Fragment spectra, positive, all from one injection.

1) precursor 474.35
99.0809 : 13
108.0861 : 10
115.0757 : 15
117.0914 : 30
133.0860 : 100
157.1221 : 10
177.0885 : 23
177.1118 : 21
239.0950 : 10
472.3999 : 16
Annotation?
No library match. No confident formula. Small ions: 117.0914 C6H13O2+, 115.0757 C6H11O2+, 99.0809 C6H11O+. Elutes at 27.2 min.

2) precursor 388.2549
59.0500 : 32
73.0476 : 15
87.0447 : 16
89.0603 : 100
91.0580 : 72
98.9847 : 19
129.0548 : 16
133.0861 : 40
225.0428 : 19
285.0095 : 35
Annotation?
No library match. No confident formula. Small ions: 129.0548 C6H9O3+, 89.0603 C4H9O2+, 87.0447 C4H7O2+, 59.0500 C3H7O+. Possible markers: 89.0603 (polyethylene glycol unit). Elutes at 27.2 min.

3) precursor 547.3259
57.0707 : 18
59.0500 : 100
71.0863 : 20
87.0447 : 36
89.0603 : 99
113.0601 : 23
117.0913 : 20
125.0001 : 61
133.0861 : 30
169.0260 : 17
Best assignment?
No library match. No confident formula. Small ions: 117.0913 C6H13O2+, 113.0601 C6H9O2+, 89.0603 C4H9O2+, 87.0447 C4H7O2+, 71.0863 C5H11+, 59.0500 C3H7O+. Possible markers: 89.0603 (polyethylene glycol unit). Elutes at 27.2 min.

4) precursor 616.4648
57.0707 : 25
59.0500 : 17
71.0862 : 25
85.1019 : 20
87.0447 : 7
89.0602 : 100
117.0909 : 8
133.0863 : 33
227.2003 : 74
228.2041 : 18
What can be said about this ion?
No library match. No confident formula. Small ions: 89.0602 C4H9O2+, 87.0447 C4H7O2+, 85.1019 C6H13+, 71.0862 C5H11+, 57.0707 C4H9+. Possible markers: 89.0602 (polyethylene glycol unit). Elutes at 27.2 min.

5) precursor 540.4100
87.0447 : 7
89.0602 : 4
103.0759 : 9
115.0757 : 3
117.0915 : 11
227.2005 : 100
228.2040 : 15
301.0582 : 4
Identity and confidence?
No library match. No confident formula. Small ions: 117.0915 C6H13O2+, 103.0759 C5H11O2+, 87.0447 C4H7O2+. Elutes at 27.2 min.

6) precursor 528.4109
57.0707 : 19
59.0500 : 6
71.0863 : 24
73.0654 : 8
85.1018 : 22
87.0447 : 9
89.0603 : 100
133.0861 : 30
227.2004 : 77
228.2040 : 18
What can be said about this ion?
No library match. No confident formula. Small ions: 89.0603 C4H9O2+, 87.0447 C4H7O2+, 85.1018 C6H13+, 73.0654 C4H9O+, 71.0863 C5H11+, 59.0500 C3H7O+, 57.0707 C4H9+. Possible markers: 89.0603 (polyethylene glycol unit). Elutes at 27.2 min.

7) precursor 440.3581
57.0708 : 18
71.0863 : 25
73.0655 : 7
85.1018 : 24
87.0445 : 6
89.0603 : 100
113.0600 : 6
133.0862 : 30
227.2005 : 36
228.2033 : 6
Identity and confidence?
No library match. No confident formula. Small ions: 113.0600 C6H9O2+, 89.0603 C4H9O2+, 87.0445 C4H7O2+, 85.1018 C6H13+, 73.0655 C4H9O+, 71.0863 C5H11+. Possible markers: 89.0603 (polyethylene glycol unit). Elutes at 27.2 min.

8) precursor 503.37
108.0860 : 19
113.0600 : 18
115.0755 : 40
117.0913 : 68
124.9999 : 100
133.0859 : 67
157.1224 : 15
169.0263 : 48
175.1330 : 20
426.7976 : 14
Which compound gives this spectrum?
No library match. No confident formula. Small ions: 117.0913 C6H13O2+, 115.0755 C6H11O2+, 113.0600 C6H9O2+. Elutes at 27.2 min.

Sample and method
Source: Theonella swinhoei
Mass spectrometer: Q Exactive
Strain: yellow chemotype
Material: whole sponge
Study: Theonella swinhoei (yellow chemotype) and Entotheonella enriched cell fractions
